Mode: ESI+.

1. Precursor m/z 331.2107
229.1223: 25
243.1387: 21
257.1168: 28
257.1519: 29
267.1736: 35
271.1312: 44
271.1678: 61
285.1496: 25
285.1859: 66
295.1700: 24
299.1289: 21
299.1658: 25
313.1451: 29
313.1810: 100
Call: Best ion formula, uncertain: C17H31O6+. This scan alone may not settle the call. Eluted at 8.7 min.

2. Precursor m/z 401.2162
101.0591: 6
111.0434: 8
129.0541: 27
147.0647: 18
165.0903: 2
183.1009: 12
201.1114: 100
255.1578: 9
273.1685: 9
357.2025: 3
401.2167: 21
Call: Peaks explained: 201.1114 C10H17O4+, 129.0541 C6H9O3+. Best ion formula, uncertain: C20H33O8+. Eluted at 8.7 min.

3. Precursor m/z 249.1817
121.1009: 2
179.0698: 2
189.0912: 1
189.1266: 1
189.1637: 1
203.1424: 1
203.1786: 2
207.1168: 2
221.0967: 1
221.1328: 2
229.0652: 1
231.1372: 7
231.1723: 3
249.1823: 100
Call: Ion formula C14H26NaO2+; adduct and structure open. Another ion of the same compound would help confirm this. Eluted at 8.7 min.

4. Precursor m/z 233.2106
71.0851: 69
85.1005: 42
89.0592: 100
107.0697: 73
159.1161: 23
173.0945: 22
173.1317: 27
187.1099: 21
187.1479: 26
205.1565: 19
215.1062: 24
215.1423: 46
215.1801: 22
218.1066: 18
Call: Ion formula C13H29O3+; adduct and structure open. This scan alone may not settle the call. Eluted at 9.1 min.

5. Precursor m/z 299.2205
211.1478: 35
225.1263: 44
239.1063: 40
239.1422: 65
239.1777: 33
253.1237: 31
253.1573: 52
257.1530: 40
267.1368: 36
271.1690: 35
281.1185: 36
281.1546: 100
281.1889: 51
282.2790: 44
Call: Unassigned. Eluted at 8.9 min.

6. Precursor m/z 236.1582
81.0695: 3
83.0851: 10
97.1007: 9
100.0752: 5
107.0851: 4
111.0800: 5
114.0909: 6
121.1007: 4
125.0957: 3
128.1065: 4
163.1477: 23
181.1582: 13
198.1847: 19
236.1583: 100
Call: Best ion formula, uncertain: C12H25ClNO+. What was isolated is the M+2 isotope of that ion. Eluted at 8.8 min.

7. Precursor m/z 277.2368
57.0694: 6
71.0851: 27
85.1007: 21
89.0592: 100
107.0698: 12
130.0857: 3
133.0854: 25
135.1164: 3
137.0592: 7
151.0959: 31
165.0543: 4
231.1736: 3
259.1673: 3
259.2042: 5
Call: Main product ions: 151.0959 C6H15O4+, 85.1007 C6H13+, 71.0851 C5H11+. [M+H]+ of C15H32O4; best candidate, uncertain: 2-[2-(2-nonoxyethoxy)ethoxy]ethanol, CCCCCCCCCOCCOCCOCCO. Eluted at 9.1 min.
Structure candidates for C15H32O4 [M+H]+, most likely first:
- 2-[2-(2-nonoxyethoxy)ethoxy]ethanol, CCCCCCCCCOCCOCCOCCO 0.62
- other 0.38

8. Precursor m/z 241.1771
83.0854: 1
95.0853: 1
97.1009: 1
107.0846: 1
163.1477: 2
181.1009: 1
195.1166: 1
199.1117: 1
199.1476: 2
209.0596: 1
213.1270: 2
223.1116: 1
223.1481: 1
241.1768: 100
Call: Assigned ions: 163.1477 C12H19+, 107.0846 C8H11+, 95.0853 C7H11+. Likely 8,8-Dimethoxy-2,6-dimethyl-2-octanol, COC(CC(C)CCCC(C)(C)O)OC (C12H26O3, [M+Na]+). Eluted at 9.0 min.

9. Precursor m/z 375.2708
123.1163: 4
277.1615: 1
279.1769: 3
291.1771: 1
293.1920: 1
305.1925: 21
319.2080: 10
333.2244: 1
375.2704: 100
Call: Precursor loses C4H8 to 319.2080. Ranked ion formulas (unconfirmed): C24H39OS+ 0.51. Assuming C24H39OS+: peaks explained: 319.2080 C20H31OS+, 305.1925 C19H29OS+, 279.1769 C17H27OS+, 123.1163 C9H15+. Eluted at 8.8 min.

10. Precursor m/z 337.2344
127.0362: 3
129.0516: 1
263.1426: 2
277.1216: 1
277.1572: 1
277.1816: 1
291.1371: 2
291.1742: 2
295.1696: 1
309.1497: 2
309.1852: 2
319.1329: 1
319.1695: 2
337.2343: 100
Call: Best ion formula, uncertain: C18H34NaO4+. This spectrum alone may not be enough to confirm it. Eluted at 8.6 min.

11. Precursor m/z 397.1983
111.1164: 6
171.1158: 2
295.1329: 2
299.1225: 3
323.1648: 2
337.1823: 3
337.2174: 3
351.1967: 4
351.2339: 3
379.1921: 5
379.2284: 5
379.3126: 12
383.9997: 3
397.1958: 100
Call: Assigned ions: 171.1158 C13H15+, 111.1164 C8H15+. Best ion formula, uncertain: C22H30NaO5+. Eluted at 8.7 min.

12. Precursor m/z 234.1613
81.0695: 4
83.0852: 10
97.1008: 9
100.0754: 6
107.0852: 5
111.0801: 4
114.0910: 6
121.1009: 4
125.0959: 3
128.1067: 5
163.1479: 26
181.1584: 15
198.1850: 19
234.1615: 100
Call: Precursor loses HCl to 198.1850. Main product ions: 198.1850 C12H24NO+, 97.1008 C7H13+, 83.0852 C6H11+. Best ion formula, uncertain: C12H25ClNO+. Eluted at 8.8 min.

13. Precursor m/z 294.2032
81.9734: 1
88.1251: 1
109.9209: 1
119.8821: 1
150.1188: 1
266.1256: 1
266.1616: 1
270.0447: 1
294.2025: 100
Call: Ion formula C15H29NNaO3+; adduct and structure open. Another ion of the same compound would help confirm this. Eluted at 8.6 min.

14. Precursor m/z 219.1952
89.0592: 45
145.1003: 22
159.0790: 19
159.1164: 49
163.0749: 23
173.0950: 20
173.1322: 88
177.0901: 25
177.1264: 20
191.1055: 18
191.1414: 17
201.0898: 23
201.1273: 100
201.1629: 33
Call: Ion formula C12H27O3+; adduct and structure open. This scan alone may not settle the call. Eluted at 9.0 min.

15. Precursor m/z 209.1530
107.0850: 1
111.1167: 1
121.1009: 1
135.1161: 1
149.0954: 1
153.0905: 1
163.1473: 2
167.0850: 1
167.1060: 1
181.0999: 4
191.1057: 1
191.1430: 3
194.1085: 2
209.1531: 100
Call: Precursor loses H2O to 191.1430, C3H6 to 167.1060, CH2O2 to 163.1473, C4H8 to 153.0905. Fragments: 191.1430 C13H19O+, 163.1473 C12H19+, 149.0954 C10H13O+, 135.1161 C10H15+. Likely formula C13H20O2 ([M+H]+, ion C13H21O2+). Eluted at 8.8 min.

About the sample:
Source given for the study: environmental samples
Acquired on: Q Exactive
Setting: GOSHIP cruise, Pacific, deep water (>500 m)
Material: deep seawater dissolved organic matter
Title: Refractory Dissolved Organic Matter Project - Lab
